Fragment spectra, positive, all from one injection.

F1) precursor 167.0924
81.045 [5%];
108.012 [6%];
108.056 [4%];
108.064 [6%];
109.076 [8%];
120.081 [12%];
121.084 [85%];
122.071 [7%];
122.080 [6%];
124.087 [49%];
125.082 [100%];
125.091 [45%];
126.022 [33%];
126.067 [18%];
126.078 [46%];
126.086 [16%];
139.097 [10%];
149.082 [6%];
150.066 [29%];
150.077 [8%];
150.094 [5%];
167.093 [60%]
Mass differences fit NH3 to 150.066, C2H2O to 125.082, HNCO to 124.087. Main product ions: 125.082 C5H9N4+, 124.087 C6H10N3+. Likely formula C7H10N4O ([M+H]+, ion C7H11N4O+). RT 0.7 min.

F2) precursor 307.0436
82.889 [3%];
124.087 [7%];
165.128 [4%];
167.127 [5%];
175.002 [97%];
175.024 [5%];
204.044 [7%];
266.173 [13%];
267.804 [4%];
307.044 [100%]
Mass differences fit C5H8O4 to 175.002. By mass alone: 124.087 C6H10N3+. Ranked ion formulas (unconfirmed): C8H12N4O7P+ (51% of fragment height). RT 0.8 min.

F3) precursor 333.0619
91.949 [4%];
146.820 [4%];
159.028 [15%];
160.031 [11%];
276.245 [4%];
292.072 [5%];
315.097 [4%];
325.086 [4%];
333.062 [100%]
Likely Sulfadimethoxine, COc1cc(NS(=O)(=O)c2ccc(N)cc2)nc(OC)n1 (C12H14N4O4S, [M+Na]+). Class: Benzene and substituted derivatives. This ion alone may not settle the call. RT 0.9 min.

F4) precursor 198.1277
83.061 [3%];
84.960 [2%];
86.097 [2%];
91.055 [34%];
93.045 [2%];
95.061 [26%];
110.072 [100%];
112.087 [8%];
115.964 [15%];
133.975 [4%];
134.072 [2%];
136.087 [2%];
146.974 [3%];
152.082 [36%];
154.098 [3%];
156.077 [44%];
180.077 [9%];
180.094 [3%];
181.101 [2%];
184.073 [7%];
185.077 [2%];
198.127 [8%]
Ion formula C14H16N+; adduct and structure open. This scan alone may not settle the call. Some main peaks are unassigned, so the spectrum may be mixed. RT 1.1 min.

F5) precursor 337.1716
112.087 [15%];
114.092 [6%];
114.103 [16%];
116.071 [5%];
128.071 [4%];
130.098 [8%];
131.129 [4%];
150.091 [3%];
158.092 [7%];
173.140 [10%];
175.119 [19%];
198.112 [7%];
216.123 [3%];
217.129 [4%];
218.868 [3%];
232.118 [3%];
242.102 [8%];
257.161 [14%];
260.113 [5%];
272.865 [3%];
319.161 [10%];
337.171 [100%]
Mass differences fit H2O to 319.161, C6H10O5 to 175.119. Ranked ion formulas (unconfirmed): C12H25N4O7+ (89% of fragment height). Top candidate: [M+H]+ of C12H24N4O7. If C12H25N4O7+: assigned ions: 257.161 C11H21N4O3+, 175.119 C6H15N4O2+, 114.103 C5H12N3+, 112.087 C5H10N3+. RT 1.1 min.

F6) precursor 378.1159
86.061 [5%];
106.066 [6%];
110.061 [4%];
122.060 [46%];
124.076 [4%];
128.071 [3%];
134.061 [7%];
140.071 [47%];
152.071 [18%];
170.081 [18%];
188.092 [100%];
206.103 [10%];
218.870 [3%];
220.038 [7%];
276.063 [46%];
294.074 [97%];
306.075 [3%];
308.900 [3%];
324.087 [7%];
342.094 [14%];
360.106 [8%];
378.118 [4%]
Peaks explained: 276.063 C10H15NO6P+, 188.092 C8H14NO4+, 140.071 C7H10NO2+, 122.060 C7H8NO+. Ion formula probably C11H25NO11P+. RT 1.1 min.
Ranked candidates for C11H24NO11P [M+H]+: O=P(O)(OCCNC1C(O)OC(CO)C(O)C1O)OCC(O)CO (in silico): 15%; not listed: 85%

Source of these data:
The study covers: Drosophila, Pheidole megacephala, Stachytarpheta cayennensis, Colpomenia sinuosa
Mass spectrometer: Q Exactive
Preparation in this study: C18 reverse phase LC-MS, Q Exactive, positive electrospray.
This injection: extract: methanol-water (4:1); latitude and longitude as deposited: 21.63 N, 158.04 W; material: insect; method: C18 reverse phase, positive mode, Q Exactive
Dataset: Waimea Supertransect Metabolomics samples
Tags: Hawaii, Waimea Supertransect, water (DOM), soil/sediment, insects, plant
